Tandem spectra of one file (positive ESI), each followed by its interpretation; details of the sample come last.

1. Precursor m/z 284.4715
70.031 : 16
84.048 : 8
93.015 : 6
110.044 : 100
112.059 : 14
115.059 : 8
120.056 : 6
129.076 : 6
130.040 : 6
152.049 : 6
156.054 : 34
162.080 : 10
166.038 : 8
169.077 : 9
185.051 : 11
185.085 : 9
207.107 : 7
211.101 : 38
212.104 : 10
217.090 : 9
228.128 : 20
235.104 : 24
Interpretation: Not annotated. RT 3.9 min.

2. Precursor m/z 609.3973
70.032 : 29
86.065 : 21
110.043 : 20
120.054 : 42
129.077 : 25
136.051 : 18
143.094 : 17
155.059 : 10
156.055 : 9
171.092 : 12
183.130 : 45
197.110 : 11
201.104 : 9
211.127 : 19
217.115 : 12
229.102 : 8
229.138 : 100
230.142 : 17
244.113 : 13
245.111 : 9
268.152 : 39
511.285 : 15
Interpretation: Low-mass fragments fit 171.092 C11H11N2+, 156.055 C9H6N3+. RT 3.4 min.

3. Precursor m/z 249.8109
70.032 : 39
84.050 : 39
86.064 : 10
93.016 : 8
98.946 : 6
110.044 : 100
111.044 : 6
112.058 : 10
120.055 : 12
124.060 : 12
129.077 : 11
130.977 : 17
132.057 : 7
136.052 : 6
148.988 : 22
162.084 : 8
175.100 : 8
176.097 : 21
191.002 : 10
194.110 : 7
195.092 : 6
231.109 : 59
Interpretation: Not annotated. RT 4.0 min.

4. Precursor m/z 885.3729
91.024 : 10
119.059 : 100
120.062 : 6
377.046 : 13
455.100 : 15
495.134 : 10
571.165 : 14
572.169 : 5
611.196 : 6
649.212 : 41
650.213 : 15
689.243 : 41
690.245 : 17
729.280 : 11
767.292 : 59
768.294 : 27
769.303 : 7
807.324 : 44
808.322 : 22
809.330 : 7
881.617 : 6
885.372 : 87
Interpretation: Tentative composition C42H61O20+. This ion alone may not settle the call. RT 6.6 min.

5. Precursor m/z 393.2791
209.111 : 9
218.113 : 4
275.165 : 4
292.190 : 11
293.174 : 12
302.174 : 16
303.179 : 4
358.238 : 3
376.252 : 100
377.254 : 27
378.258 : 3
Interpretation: Candidate ion formulas, none certain: C19H41N2O4S+ 0.56. Top candidate: [M+H]+ of C19H40N2O4S. If C19H41N2O4S+: fragment formulas: 376.252 C19H38NO4S+, 209.111 C11H17N2S+. Neutral losses: NH3 to 376.252. RT 4.4 min.

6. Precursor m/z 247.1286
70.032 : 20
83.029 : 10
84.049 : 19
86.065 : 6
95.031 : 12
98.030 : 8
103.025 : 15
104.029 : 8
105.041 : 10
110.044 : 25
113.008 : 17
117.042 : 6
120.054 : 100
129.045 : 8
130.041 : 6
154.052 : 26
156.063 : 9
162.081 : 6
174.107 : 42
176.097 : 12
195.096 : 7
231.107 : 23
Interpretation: Low-mass fragments fit 129.045 C8H5N2+. RT 3.2 min.

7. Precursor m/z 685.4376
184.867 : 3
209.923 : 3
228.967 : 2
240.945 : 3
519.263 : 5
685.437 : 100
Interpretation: The ion is C42H63NaO4P+. This ion alone may not settle the call. RT 6.5 min.

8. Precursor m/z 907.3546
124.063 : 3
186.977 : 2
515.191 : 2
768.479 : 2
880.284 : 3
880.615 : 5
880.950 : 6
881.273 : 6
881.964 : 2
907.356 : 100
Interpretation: Tentative composition C42H60NaO20+. A better scan would help confirm this. RT 6.7 min.

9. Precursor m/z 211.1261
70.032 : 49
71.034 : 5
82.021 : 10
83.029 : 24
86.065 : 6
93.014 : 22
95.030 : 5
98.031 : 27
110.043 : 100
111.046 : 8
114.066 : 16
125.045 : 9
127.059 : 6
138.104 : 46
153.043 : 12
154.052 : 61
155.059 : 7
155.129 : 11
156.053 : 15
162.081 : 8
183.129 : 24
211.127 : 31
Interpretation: Low-mass fragments fit 114.066 C4H8N3O+. RT 3.7 min.

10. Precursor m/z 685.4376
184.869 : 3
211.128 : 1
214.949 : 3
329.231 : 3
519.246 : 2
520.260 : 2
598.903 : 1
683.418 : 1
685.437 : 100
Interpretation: Tentative composition C42H63NaO4P+. This ion alone may not settle the call. RT 6.6 min.

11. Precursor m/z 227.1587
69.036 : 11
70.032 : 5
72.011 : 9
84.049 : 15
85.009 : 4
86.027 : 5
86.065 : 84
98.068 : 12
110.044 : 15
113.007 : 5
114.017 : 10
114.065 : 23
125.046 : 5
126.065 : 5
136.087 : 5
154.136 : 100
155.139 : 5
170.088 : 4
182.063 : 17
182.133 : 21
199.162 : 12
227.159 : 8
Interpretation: Neutral losses: CO to 199.162. RT 3.3 min.

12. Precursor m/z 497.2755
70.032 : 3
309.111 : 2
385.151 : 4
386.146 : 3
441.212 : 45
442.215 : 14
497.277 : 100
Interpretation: Candidate ion formulas, none certain: C26H41O9+ 0.24. Neutral losses: C4H8 to 441.212. RT 5.7 min.

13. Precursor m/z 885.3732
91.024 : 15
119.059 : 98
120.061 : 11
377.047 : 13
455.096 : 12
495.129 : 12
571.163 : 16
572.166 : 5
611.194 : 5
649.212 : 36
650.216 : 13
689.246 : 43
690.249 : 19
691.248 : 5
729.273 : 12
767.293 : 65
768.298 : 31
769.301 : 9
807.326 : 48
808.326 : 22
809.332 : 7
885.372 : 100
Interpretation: Tentative composition C42H61O20+. This ion alone may not settle the call. RT 6.6 min.

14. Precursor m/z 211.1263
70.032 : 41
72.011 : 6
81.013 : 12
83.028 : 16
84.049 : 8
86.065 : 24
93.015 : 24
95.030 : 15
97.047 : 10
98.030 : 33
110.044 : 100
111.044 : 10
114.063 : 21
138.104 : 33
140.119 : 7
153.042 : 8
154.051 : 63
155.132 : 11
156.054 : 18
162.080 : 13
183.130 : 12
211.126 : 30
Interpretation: No confident match or formula. RT 3.6 min.

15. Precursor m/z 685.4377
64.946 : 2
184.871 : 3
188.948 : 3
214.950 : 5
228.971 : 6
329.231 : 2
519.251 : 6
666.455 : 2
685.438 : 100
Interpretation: Tentative composition C42H63NaO4P+. This ion alone may not settle the call. RT 6.5 min.

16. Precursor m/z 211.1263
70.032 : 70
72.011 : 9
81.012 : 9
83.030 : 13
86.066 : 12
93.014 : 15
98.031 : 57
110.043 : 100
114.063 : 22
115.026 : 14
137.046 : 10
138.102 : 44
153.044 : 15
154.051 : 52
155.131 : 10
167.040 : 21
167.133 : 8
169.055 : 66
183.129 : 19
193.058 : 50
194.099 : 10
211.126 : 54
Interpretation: Neutral losses: NH3 to 194.099. RT 4.1 min.

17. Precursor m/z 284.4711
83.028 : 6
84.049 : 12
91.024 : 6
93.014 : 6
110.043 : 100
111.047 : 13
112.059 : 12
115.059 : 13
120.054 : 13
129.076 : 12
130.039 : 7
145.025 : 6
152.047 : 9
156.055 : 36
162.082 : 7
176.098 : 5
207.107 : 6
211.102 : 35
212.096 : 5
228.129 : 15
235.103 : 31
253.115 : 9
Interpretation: No annotation. RT 4.1 min.

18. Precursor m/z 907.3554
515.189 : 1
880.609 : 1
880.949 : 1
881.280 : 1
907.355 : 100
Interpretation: Tentative composition C42H60NaO20+. A better scan would help confirm this. RT 6.6 min.

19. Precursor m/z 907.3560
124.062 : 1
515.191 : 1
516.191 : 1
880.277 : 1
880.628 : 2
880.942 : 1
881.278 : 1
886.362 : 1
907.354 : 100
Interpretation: Tentative composition C42H60NaO20+. A better scan would help confirm this. RT 6.6 min.

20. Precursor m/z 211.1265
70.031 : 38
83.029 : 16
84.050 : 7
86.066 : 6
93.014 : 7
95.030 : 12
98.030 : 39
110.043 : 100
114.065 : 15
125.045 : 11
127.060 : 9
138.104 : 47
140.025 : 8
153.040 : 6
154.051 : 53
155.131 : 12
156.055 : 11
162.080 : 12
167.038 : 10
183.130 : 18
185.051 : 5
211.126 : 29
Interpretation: Unassigned. RT 3.7 min.

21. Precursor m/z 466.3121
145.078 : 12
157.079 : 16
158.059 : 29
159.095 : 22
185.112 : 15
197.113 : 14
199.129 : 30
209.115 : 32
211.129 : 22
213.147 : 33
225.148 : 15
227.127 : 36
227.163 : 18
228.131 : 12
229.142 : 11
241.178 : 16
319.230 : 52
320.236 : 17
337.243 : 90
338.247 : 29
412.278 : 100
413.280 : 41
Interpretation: Neutral losses: 3 H2O to 412.278. RT 3.8 min.

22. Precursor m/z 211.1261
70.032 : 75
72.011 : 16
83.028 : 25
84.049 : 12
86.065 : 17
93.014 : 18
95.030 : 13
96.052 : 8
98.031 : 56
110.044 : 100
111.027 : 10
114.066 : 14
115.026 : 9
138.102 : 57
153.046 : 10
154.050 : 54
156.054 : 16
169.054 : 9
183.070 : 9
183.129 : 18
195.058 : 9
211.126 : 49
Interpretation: Low-mass fragments fit 114.066 C4H8N3O+. RT 3.8 min.

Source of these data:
Organism: Paenibacillus
Mass spectrometer: impact HD
Medium: Nutrient Broth
Time: 48 h
Material: bacterial culture extract
Project: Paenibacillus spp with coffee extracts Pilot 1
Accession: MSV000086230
